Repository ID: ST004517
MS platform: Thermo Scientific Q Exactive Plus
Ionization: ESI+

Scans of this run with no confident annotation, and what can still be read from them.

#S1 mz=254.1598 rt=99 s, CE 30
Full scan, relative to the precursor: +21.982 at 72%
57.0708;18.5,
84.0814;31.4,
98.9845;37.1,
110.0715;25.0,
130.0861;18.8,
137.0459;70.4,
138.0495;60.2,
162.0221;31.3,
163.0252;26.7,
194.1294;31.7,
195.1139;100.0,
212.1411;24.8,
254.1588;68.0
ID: Small ions: 137.0459 C5H5N4O+, 110.0715 C5H8N3+, 84.0814 C5H10N+. Commonly read as 110.0715 (histidine immonium), 84.0814 (lysine or pipecolate immonium), though other structures fit.

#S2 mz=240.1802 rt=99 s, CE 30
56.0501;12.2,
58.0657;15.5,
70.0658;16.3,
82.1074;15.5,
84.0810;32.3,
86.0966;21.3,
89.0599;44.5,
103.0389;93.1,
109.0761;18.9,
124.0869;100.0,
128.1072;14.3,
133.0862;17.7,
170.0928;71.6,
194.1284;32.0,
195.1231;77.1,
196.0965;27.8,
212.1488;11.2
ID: Ion formula C10H26NO5+; adduct and structure open. A better scan would help confirm this. Estimated probability 0.97.

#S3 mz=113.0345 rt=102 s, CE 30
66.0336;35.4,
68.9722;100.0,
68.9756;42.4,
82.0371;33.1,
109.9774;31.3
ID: Best ion formula, uncertain: C4H5N2O2+. Much of the strong signal is not assigned to this ion. The spectrum may be mixed.

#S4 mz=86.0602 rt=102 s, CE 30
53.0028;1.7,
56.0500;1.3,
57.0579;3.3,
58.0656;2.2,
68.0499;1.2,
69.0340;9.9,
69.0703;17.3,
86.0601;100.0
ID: Main product ions: 69.0340 C4H5O+, 68.0499 C4H6N+, 58.0656 C3H8N+, 56.0500 C3H6N+. Ion C4H8NO+, likely [M+H]+ of C4H7NO; structure open. The spectrum may be mixed.

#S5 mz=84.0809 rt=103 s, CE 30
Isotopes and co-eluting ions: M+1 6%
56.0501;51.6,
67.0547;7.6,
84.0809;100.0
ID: Main product ions: 67.0547 C5H7+, 56.0501 C3H6N+. Ion C5H10N+, likely [M+H]+ of C5H9N; structure open. Estimated probability 0.74.
Ranked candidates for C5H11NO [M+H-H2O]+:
- Prolinol, OCC1CCCN1: 0.18
- none of these: 0.82

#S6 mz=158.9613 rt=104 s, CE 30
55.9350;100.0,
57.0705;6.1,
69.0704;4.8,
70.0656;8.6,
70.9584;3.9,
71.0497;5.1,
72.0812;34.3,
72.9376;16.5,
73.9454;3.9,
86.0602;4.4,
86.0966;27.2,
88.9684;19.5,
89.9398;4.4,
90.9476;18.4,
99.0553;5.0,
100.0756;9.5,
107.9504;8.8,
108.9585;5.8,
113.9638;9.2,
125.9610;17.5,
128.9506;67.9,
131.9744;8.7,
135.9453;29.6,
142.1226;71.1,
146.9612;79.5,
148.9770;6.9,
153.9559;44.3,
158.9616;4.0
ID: Reads as inorganic or metal-containing ion. Estimated probability 0.80. The spectrum may be mixed.

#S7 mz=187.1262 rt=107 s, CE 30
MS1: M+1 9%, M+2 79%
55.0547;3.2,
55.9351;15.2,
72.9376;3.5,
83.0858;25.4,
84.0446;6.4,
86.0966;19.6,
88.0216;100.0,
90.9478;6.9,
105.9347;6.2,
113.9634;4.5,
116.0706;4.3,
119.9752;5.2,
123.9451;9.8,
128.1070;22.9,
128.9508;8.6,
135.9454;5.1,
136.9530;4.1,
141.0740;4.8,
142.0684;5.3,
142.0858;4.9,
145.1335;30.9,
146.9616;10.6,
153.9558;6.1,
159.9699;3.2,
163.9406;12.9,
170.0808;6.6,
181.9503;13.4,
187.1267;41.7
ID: [M+H]+ of C9H18N2S; best candidate, uncertain: 3-cyclohexyl-1,1-dimethylthiourea, CN(C)C(=S)NC1CCCCC1. A better scan would help confirm this. Estimated probability 0.53.
Ranked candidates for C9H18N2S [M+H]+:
- 3-cyclohexyl-1,1-dimethylthiourea, CN(C)C(=S)NC1CCCCC1: 0.53
- none of these: 0.47

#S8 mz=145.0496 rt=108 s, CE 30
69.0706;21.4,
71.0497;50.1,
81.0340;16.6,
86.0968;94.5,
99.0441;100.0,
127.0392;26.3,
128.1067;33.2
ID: Neutral losses: CH2O2 to 99.0441, C2H2O3 to 71.0497. Small ions: 127.0392 C6H7O3+, 99.0441 C5H7O2+, 71.0497 C4H7O+. The spectrum may be mixed.

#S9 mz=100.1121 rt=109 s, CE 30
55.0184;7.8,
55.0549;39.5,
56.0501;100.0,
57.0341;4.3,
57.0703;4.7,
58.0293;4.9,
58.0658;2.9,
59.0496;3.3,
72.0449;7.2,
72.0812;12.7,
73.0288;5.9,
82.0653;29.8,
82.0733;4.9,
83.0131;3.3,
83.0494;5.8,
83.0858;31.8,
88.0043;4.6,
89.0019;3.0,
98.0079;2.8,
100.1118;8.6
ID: Ion C6H14N+, likely [M+H]+ of C6H13N; structure open. A better scan would help confirm this. Estimated probability 0.93. The spectrum may be mixed.
Ranked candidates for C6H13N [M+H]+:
- Cyclohexylamine, NC1CCCCC1: 0.19
- 4-Methylpiperidine, CC1CCNCC1: 0.08
- Hexamethyleneimine, C1CCCNCC1: 0.03
- none of these: 0.70

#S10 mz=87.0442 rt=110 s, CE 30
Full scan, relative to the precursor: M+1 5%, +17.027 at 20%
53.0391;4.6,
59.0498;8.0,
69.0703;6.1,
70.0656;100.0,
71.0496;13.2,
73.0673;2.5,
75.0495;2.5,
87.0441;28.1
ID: Small ions: 71.0496 C4H7O+, 59.0498 C3H7O+.

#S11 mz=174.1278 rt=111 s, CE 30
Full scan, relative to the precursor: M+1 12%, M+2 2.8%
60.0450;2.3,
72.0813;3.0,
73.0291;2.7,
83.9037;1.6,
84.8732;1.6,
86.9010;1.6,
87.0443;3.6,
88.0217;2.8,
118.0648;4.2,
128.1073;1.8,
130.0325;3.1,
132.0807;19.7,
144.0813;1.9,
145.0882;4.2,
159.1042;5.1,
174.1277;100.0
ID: [M+H]+ of C12H15N; best candidate, uncertain: 2,2,4-Trimethyl-1,2-dihydroquinoline, CC1=CC(C)(C)Nc2ccccc21. Estimated probability 0.63.
Ranked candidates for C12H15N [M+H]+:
- 2,2,4-Trimethyl-1,2-dihydroquinoline, CC1=CC(C)(C)Nc2ccccc21: 0.63
- none of these: 0.37

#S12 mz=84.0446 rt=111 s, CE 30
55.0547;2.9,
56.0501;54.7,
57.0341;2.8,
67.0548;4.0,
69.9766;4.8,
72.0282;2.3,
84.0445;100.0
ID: Ion C4H6NO+, likely [M+H]+ of C4H5NO; structure open. A better scan would help confirm this. Estimated probability 0.75. The spectrum may be mixed.

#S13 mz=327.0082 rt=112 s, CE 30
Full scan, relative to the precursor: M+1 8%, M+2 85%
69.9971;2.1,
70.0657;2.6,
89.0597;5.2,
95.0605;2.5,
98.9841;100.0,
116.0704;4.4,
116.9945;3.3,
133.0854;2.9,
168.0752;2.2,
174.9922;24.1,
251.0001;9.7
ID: Best ion formula, uncertain: C9H19Cl3O4P+. Estimated probability 0.80.
Ranked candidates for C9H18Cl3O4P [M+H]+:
- Tris(2-chloropropyl) phosphate, CC(Cl)COP(=O)(OCC(C)Cl)OCC(C)Cl: 0.19
- Tris(1-chloro-2-propyl)phosphate, CC(CCl)OP(=O)(OC(C)CCl)OC(C)CCl: 0.17
- bis(1-chloropropan-2-yl) 2-chloropropyl phosphate, CC(Cl)COP(=O)(OC(C)CCl)OC(C)CCl: 0.06
- 1-chloropropan-2-yl bis(2-chloropropyl) phosphate, CC(Cl)COP(=O)(OCC(C)Cl)OC(C)CCl: 0.04
- Tris(3-chloropropyl) phosphate, O=P(OCCCCl)(OCCCCl)OCCCCl: 0.04
- none of these: 0.50

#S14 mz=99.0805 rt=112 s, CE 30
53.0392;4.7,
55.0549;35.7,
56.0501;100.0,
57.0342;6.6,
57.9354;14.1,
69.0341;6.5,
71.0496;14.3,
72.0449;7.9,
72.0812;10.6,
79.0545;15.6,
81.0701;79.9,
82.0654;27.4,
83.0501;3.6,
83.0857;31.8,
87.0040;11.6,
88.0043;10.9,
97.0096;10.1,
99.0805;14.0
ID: Ion C6H11O+, likely [M+H]+ of C6H10O; structure open. The spectrum may be mixed.

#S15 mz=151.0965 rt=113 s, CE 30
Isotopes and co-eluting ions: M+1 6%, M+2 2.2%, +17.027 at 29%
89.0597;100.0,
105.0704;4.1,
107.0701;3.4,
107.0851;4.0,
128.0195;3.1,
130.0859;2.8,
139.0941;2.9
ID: [M+H]+ of C6H14O4; best candidate, uncertain: Triethylene glycol, OCCOCCOCCO. Class: Organooxygen compounds. Estimated probability 0.60.
Ranked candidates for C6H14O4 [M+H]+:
- Triethylene glycol, OCCOCCOCCO: 0.60
- none of these: 0.40
